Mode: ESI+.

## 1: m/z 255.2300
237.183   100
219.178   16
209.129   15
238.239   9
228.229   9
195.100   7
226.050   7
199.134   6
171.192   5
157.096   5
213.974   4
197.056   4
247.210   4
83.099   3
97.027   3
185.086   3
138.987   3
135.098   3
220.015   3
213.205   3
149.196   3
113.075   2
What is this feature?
The ion is C16H31O2+. A better scan would help confirm this. Some main peaks are unassigned, so the spectrum may be mixed. RT 79 s.

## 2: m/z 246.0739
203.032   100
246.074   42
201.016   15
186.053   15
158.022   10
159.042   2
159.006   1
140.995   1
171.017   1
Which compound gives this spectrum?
Losses from the precursor: C2H7N to 201.016, C2H4O2 to 186.053. RT 80 s.

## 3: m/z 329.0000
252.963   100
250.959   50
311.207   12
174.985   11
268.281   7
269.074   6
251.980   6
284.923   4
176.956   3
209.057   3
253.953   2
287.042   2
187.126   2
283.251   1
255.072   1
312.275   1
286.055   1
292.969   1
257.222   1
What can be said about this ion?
The ion is C10H14KN2O4S2+. A better scan would help confirm this. RT 88 s.

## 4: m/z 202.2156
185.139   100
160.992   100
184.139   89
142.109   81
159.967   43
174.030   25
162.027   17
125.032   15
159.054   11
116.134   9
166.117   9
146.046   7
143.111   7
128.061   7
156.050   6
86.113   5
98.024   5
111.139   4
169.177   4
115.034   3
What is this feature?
Tentative composition C12H28NO+. Some main peaks are unassigned, so the spectrum may be mixed. RT 92 s.

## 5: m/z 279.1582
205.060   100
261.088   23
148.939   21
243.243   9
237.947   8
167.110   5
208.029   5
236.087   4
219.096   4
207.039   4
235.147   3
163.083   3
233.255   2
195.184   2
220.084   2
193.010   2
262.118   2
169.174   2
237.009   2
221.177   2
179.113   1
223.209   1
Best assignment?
Tentative composition C16H23O4+. A better scan would help confirm this. Some main peaks are unassigned, so the spectrum may be mixed. RT 101 s.

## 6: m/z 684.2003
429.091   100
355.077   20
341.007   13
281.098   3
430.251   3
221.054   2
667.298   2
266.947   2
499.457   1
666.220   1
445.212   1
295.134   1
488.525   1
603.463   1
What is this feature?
Likely siloxane background ion. A better scan would help confirm this. RT 104 s.

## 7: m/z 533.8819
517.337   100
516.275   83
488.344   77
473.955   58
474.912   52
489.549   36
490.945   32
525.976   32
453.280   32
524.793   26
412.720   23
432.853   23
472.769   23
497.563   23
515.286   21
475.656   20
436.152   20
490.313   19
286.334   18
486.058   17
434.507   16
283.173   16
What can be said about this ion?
Likely inorganic or metal-containing ion. A better scan would help confirm this. RT 105 s.

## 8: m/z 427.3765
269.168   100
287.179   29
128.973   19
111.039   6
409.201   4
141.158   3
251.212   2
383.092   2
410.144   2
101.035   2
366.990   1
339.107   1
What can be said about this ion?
The ion is C26H51O4+. A better scan would help confirm this. Some main peaks are unassigned, so the spectrum may be mixed. RT 109 s.

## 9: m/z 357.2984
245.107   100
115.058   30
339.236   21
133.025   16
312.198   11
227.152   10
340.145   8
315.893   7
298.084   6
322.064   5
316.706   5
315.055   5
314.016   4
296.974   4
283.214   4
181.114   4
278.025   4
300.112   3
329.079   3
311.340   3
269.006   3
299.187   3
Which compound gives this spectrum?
Tentative composition C21H41O4+. A better scan would help confirm this. Some main peaks are unassigned, so the spectrum may be mixed. RT 116 s.

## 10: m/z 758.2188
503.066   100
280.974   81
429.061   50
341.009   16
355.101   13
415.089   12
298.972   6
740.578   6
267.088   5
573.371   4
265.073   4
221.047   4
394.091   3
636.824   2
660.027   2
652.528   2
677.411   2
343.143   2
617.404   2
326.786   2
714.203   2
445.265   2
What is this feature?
Likely siloxane background ion. A better scan would help confirm this. RT 118 s.

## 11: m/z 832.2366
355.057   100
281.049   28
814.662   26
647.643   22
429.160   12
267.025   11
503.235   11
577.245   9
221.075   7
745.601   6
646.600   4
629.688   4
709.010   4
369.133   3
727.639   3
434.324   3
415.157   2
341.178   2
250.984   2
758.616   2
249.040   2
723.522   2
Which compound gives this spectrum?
Likely siloxane background ion. A better scan would help confirm this. RT 121 s.

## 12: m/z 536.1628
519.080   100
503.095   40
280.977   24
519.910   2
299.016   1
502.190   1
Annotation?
Likely siloxane background ion. A better scan would help confirm this. RT 129 s.

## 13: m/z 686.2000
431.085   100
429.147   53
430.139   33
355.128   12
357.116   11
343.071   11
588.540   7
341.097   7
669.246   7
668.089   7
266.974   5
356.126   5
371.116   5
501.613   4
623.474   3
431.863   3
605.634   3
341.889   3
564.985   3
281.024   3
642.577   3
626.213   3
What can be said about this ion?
Candidate ion formulas, none certain: C26H41NO18P+, score 0.11. RT 133 s.

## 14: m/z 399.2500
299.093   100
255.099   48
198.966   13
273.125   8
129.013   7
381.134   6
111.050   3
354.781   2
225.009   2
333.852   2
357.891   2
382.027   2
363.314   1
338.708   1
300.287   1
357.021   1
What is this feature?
The ion is C18H40O7P+. A better scan would help confirm this. Some main peaks are unassigned, so the spectrum may be mixed. RT 139 s.

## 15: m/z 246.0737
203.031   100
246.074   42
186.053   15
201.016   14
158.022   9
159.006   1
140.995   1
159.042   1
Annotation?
Losses from the precursor: C2H7N to 201.016, C2H4O2 to 186.053. RT 144 s.

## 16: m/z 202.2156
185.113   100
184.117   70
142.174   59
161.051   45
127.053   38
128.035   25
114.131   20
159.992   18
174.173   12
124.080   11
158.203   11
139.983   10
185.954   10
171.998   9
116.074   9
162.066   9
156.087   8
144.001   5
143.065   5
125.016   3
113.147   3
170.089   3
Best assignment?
Tentative composition C12H28NO+. Some main peaks are unassigned, so the spectrum may be mixed. RT 155 s.

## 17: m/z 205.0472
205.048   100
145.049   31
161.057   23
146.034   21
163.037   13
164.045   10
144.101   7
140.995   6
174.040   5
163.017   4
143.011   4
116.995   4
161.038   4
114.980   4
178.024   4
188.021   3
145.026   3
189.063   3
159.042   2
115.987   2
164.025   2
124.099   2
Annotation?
Losses from the precursor: NH3 to 188.021, C2H2O to 163.037, CO2 to 161.057. RT 159 s.

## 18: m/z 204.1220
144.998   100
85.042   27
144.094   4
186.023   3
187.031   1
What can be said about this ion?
Tentative composition C9H18NO4+. Some main peaks are unassigned, so the spectrum may be mixed. RT 163 s.

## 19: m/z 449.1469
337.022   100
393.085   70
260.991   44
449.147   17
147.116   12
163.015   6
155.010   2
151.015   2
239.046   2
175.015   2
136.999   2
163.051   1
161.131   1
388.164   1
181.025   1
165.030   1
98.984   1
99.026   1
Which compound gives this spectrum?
Tentatively CC(C)(C)c1ccc(OP2(=O)OCC3(COP(=O)(O)OC3)CO2)c(C(C)(C)C)c1 (C19H30O8P2, [M+H]+). RT 166 s.
Candidates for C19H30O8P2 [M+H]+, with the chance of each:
  CC(C)(C)c1ccc(OP2(=O)OCC3(COP(=O)(O)OC3)CO2)c(C(C)(C)C)c1: 0.52
  none of these: 0.48
Peaks:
  m/z 147.116 C11H15+
  m/z 163.015 C5H8O4P+
  m/z 260.991 C5H11O8P2+
  m/z 337.022 C11H15O8P2+
  m/z 393.085 C15H23O8P2+ (C4H8 lost)
  m/z 449.147 C19H31O8P2+ (precursor)

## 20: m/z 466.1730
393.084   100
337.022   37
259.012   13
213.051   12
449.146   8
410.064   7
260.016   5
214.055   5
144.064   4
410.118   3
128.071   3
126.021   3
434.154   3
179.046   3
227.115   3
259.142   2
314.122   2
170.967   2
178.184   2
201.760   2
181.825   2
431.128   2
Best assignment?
Tentative composition C19H34NO8P2+. Another ion of the same compound would help confirm this. RT 169 s.
Peaks:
  m/z 259.012 C6H13O7P2+
  m/z 337.022 C11H15O8P2+
  m/z 393.084 C15H23O8P2+ (C4H11N lost)
  m/z 449.146 C19H31O8P2+ (NH3 lost)

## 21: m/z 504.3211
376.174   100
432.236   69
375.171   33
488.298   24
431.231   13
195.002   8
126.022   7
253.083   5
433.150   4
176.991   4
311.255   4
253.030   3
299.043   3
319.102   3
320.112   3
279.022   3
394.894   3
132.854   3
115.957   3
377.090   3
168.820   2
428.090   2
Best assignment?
Tentative composition C29H47NO4P+. Another ion of the same compound would help confirm this. Some main peaks are unassigned, so the spectrum may be mixed. RT 174 s.

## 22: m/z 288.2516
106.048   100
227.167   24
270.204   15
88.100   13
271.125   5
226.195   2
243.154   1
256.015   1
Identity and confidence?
Tentative composition C16H34NO3+. RT 191 s.
Candidates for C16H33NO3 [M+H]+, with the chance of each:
  CCCCCCCCCCCCCNC(CO)C(=O)O: 0.20
  tridecyl (2S)-2-amino-3-hydroxypropanoate, CCCCCCCCCCCCCOC(=O)C(N)CO: 0.04
  CCCCCCCCCCCC(C)NC(CO)C(=O)O (in silico): 0.04
  none of these: 0.72
Peaks:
  m/z 106.048 C3H8NO3+

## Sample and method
Source: Mus musculus
Mass spectrometer: LTQ Orbitrap Velos
Study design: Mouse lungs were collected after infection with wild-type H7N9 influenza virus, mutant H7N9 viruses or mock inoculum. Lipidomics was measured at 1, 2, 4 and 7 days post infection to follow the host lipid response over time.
Run details: method: lipidomics LC-MS/MS positive mode, LTQ Orbitrap Velos; time: 4 days; treatment: mock infection (PBS); material: lung
Study: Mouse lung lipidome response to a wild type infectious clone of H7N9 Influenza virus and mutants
Tags: omics, lipidomics, H7N9
